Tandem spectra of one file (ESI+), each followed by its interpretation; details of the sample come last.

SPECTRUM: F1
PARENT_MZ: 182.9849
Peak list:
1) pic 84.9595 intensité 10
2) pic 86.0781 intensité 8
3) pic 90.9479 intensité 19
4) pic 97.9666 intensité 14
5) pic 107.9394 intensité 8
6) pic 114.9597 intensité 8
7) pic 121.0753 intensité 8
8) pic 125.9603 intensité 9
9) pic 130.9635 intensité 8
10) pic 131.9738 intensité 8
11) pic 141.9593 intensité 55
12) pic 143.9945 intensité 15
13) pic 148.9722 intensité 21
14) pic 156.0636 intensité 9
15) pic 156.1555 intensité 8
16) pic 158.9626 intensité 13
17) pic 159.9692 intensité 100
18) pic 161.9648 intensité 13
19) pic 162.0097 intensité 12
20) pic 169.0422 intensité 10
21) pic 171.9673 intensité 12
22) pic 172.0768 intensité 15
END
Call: Reads as inorganic or metal-containing ion. A better scan would help confirm this. (p = 0.78). Elutes at 738 s.

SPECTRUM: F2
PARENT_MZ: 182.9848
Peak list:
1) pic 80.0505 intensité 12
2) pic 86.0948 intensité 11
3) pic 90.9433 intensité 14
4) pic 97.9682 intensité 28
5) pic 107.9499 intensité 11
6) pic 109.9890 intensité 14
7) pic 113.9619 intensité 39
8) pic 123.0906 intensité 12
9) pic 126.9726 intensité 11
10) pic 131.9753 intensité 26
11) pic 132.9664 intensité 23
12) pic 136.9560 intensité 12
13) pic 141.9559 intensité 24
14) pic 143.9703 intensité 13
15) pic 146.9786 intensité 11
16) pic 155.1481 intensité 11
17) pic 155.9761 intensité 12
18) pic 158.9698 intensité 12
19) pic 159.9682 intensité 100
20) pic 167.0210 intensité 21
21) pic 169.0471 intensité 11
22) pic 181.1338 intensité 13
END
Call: Reads as inorganic or metal-containing ion. A better scan would help confirm this. (p = 0.78). Elutes at 736 s.

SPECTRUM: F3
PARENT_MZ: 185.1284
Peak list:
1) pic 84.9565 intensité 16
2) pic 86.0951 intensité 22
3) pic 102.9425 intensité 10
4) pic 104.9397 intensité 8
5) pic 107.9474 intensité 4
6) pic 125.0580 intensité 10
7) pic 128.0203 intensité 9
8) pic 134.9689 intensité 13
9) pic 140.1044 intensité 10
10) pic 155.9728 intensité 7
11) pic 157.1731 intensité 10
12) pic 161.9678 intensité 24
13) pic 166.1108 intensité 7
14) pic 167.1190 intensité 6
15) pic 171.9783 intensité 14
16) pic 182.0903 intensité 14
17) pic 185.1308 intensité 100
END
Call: Fragments with one fitting formula: 167.1190 C9H15N2O+, 86.0951 C5H12N+. Often a marker: 86.0951 (leucine or isoleucine immonium); isomers are possible. Elutes at 695 s.

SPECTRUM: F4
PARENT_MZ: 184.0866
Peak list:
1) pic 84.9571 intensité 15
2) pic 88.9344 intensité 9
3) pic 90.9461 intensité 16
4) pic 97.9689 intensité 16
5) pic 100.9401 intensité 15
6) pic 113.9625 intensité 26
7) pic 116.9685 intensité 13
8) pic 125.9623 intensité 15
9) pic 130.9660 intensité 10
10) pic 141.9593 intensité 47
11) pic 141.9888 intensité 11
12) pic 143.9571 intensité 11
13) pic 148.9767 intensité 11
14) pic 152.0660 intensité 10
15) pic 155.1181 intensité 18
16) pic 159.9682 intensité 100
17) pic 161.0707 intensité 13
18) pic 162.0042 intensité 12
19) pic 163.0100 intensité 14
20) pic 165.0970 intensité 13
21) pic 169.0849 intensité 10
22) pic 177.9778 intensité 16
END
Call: Not annotated. Elutes at 738 s.

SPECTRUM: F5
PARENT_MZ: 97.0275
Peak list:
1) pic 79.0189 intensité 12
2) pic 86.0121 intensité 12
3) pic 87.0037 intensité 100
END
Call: Best ion formula, uncertain: C5H5O2+. A better scan would help confirm this. Elutes at 739 s.

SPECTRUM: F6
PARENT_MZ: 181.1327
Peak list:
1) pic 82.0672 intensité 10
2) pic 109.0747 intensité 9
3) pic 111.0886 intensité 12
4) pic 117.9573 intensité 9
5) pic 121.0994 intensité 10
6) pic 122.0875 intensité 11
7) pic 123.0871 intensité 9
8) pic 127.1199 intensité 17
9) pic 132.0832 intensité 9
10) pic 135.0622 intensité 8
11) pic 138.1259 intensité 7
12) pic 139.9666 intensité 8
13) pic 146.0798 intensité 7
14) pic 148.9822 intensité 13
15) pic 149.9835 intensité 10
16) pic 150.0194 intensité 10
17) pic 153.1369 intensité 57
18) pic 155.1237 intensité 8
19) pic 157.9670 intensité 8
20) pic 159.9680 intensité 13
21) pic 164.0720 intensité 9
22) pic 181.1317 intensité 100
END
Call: Best ion formula, uncertain: C10H17N2O+. A better scan would help confirm this. Elutes at 675 s.

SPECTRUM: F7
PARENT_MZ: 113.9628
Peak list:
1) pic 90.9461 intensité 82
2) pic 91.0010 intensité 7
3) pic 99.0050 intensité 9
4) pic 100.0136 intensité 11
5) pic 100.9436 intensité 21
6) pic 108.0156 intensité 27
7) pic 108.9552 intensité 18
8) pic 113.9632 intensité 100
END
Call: Reads as inorganic or metal-containing ion. (p = 0.80). Elutes at 735 s.

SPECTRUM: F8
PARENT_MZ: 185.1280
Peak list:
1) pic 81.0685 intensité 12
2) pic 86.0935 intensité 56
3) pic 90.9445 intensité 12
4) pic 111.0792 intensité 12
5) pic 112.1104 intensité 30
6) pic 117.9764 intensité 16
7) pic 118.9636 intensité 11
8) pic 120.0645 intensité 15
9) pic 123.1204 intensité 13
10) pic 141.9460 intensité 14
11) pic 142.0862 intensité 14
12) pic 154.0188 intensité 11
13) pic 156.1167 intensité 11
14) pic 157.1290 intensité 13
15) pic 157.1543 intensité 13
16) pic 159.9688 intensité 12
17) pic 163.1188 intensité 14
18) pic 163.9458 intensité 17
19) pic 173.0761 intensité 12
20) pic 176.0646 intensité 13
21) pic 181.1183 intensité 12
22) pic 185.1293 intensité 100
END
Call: Best ion formula, uncertain: C9H17N2O2+. A better scan would help confirm this. Much of the strong signal is not assigned to this ion. Elutes at 681 s.

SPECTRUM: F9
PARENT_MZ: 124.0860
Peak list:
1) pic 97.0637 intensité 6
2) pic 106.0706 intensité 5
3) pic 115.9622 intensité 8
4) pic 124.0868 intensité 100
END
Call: The ion is C6H10N3+. A better scan would help confirm this. Elutes at 718 s.

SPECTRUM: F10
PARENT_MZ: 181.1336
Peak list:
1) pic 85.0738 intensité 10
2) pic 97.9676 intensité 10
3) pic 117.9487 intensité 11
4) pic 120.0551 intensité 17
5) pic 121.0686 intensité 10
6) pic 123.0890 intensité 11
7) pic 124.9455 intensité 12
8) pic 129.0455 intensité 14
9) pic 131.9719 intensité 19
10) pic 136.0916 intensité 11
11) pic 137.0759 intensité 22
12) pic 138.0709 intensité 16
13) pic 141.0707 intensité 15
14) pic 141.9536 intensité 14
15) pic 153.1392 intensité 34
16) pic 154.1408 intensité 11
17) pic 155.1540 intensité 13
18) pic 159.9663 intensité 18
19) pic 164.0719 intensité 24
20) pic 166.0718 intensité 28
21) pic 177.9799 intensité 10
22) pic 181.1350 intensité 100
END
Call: Best ion formula, uncertain: C10H17N2O+. Much of the strong signal is not assigned to this ion. Elutes at 677 s.

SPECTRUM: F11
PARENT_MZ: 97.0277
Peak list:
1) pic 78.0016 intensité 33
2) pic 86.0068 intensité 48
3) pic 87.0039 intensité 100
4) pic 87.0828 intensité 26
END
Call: Best ion formula, uncertain: C5H5O2+. A better scan would help confirm this. Much of the strong signal is not assigned to this ion. Elutes at 737 s.

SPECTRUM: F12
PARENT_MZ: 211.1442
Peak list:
1) pic 86.0967 intensité 20 "C5H12N+"
2) pic 87.1016 intensité 2
3) pic 98.0613 intensité 9 "C5H8NO+"
4) pic 99.0646 intensité 3
5) pic 100.0712 intensité 2
6) pic 111.0363 intensité 3
7) pic 113.1054 intensité 2 "C6H13N2+ (C5H6O2 lost)"
8) pic 114.0904 intensité 10 "C6H12NO+ (C5H7NO lost)"
9) pic 138.1293 intensité 9
10) pic 154.0375 intensité 3
11) pic 154.0731 intensité 13
12) pic 156.1361 intensité 2
13) pic 164.0917 intensité 2
14) pic 167.1245 intensité 4
15) pic 170.0697 intensité 2
16) pic 183.1428 intensité 3
17) pic 184.1571 intensité 3
18) pic 185.1675 intensité 4
19) pic 193.0214 intensité 2
20) pic 193.1320 intensité 3 "C11H17N2O+ (H2O lost)"
21) pic 194.0637 intensité 2
22) pic 211.1446 intensité 100 "precursor"
END
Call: Tentatively Cyclo(proline-leucine), CC(C)CC1NC(=O)C2CCCN2C1=O or a related isomer (C11H18N2O2, [M+H]+). Class: Carboxylic acids and derivatives. (p = 0.65). Elutes at 709 s.
Possible structures for C11H18N2O2 [M+H]+ (probability): 0.43 Cyclo(proline-leucine), CC(C)CC1NC(=O)C2CCCN2C1=O | 0.09 CCCCC1NC(=O)C2CCCN2C1=O | 0.48 not listed

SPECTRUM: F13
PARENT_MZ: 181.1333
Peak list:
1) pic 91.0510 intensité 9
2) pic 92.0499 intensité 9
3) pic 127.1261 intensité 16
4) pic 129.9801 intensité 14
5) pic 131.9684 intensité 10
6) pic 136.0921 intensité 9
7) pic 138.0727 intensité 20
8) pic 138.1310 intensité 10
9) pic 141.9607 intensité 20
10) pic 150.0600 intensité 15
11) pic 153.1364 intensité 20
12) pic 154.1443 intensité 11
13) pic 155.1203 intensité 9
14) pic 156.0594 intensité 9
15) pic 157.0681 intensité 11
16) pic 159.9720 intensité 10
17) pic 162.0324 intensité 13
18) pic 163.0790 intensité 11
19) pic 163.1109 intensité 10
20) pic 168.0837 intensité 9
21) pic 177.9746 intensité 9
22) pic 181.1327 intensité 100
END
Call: Best ion formula, uncertain: C10H17N2O+. A better scan would help confirm this. Elutes at 684 s.

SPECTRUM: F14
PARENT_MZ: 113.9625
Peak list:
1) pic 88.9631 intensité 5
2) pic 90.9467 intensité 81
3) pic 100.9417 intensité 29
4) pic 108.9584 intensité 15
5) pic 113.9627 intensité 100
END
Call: Probably not a sample metabolite as such: iron adduct ion, FeC2H4NO+. A better scan would help confirm this. (p = 0.94). Elutes at 740 s.

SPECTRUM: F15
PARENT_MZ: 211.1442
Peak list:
1) pic 86.0962 intensité 11 "C5H12N+"
2) pic 98.0587 intensité 8 "C5H8NO+"
3) pic 110.0694 intensité 2
4) pic 112.0253 intensité 2
5) pic 114.0893 intensité 3
6) pic 129.0966 intensité 2
7) pic 138.1272 intensité 4 "C9H16N+ (C2H3NO2 lost)"
8) pic 139.1268 intensité 3
9) pic 141.0980 intensité 3
10) pic 142.1197 intensité 1
11) pic 152.1157 intensité 2
12) pic 153.0666 intensité 2 "C7H9N2O2+ (C4H10 lost)"
13) pic 154.0733 intensité 4
14) pic 155.0717 intensité 2
15) pic 155.1347 intensité 2
16) pic 155.1633 intensité 2
17) pic 165.1414 intensité 3
18) pic 166.1253 intensité 3
19) pic 183.1486 intensité 7 "C10H19N2O+ (CO lost)"
20) pic 192.0631 intensité 2
21) pic 194.1113 intensité 1
22) pic 211.1441 intensité 100 "precursor"
END
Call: Tentatively Cyclo(proline-leucine), CC(C)CC1NC(=O)C2CCCN2C1=O or a related isomer (C11H18N2O2, [M+H]+). Class: Carboxylic acids and derivatives. (p = 0.57). Elutes at 701 s.
Possible structures for C11H18N2O2 [M+H]+ (probability): 0.57 Cyclo(proline-leucine), CC(C)CC1NC(=O)C2CCCN2C1=O | 0.05 CCCCC1NC(=O)C2CCCN2C1=O | 0.38 not listed

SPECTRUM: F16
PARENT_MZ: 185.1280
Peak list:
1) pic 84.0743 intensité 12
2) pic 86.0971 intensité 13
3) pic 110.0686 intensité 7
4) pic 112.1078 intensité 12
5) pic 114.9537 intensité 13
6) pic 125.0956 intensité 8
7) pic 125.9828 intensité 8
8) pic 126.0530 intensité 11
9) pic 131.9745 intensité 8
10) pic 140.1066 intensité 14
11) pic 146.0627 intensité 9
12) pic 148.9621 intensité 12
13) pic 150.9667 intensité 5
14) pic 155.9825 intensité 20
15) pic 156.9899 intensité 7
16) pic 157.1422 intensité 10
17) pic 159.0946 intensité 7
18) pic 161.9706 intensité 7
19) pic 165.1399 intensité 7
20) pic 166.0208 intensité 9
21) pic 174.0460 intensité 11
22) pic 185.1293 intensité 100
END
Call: Best ion formula, uncertain: C9H17N2O2+. A better scan would help confirm this. Elutes at 694 s.

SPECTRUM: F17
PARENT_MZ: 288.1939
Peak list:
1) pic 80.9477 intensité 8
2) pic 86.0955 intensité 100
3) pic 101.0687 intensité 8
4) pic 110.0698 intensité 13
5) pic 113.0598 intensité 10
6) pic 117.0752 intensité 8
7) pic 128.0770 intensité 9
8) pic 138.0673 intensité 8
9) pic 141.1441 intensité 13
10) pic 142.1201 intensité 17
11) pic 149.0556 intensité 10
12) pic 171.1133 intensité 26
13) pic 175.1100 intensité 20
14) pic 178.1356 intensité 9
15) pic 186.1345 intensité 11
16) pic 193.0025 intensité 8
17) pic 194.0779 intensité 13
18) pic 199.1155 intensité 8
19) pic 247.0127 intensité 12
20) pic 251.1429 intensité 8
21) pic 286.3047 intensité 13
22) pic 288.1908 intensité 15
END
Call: Fragments with one fitting formula: 86.0955 C5H12N+. Often a marker: 86.0955 (leucine or isoleucine immonium); isomers are possible. Formula candidates: C18H26NO2+ (32% of fragment height). Elutes at 697 s.

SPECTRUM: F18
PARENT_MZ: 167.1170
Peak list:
1) pic 93.0693 intensité 9 "C7H9+ (C2H6N2O lost)"
2) pic 97.0731 intensité 16
3) pic 124.0885 intensité 13
4) pic 125.0695 intensité 11 "C6H9N2O+ (C3H6 lost)"
5) pic 139.1189 intensité 9
6) pic 151.0846 intensité 11 "C8H11N2O+ (CH4 lost)"
7) pic 152.0925 intensité 15
8) pic 167.1162 intensité 100 "precursor"
END
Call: Best ion formula, uncertain: C9H15N2O+. A better scan would help confirm this. (p = 0.51). Elutes at 700 s.

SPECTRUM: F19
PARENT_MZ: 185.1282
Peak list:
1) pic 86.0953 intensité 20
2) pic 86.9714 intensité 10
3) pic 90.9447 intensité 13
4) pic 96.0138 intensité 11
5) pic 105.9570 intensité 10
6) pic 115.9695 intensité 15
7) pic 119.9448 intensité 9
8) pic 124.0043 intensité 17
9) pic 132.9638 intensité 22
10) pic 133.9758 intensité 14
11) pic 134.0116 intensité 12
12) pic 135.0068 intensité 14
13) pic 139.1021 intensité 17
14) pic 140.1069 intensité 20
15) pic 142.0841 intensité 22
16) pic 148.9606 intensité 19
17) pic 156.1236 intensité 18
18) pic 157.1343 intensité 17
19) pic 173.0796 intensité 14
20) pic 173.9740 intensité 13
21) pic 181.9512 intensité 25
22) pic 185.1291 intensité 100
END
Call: Best ion formula, uncertain: C9H17N2O2+. A better scan would help confirm this. Much of the strong signal is not assigned to this ion. Elutes at 675 s.

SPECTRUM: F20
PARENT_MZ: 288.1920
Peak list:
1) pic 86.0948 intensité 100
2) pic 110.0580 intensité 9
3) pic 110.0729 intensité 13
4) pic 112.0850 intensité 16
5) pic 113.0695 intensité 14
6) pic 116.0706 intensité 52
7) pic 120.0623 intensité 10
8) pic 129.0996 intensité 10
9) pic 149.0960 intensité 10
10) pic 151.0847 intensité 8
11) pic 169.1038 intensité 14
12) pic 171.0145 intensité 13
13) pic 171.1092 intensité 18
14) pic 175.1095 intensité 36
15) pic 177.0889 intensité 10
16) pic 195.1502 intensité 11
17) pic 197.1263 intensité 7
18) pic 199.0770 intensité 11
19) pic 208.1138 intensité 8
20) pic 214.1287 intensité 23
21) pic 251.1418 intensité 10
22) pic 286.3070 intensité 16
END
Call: Fragments with one fitting formula: 116.0706 C5H10NO2+, 86.0948 C5H12N+. Often a marker: 86.0948 (leucine or isoleucine immonium); isomers are possible. Formula candidates: C13H26N3O4+ (62% of fragment height). Elutes at 698 s.

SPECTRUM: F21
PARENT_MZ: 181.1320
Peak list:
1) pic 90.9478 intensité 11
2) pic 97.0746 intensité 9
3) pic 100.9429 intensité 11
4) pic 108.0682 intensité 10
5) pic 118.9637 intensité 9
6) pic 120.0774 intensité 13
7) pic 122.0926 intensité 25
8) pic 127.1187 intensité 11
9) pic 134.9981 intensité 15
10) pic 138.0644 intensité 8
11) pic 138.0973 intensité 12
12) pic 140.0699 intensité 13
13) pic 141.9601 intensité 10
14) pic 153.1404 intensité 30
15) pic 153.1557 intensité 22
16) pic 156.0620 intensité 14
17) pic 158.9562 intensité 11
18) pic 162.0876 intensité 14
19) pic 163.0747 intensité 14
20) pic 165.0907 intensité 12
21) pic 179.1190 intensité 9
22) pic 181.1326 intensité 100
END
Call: Best ion formula, uncertain: C10H17N2O+. A better scan would help confirm this. Much of the strong signal is not assigned to this ion. Elutes at 676 s.

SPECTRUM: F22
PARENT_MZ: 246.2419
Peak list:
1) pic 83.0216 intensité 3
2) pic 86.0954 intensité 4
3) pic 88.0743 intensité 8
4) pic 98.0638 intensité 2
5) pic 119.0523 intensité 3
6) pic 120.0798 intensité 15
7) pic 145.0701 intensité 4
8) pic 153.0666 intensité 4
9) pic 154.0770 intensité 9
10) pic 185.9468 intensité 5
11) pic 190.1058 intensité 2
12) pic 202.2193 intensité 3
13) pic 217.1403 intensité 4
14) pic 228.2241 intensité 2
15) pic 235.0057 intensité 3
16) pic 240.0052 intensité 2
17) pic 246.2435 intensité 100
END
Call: The ion is C14H32NO2+. A better scan would help confirm this. Elutes at 682 s.

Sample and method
Source given for the study: Escherichia coli
Instrument: maXis 4G
Material: culture supernatant
Extract: solid-phase extraction, methanol eluate
Medium: tryptic soy broth
Dataset: AMG Bloom Attack
Repository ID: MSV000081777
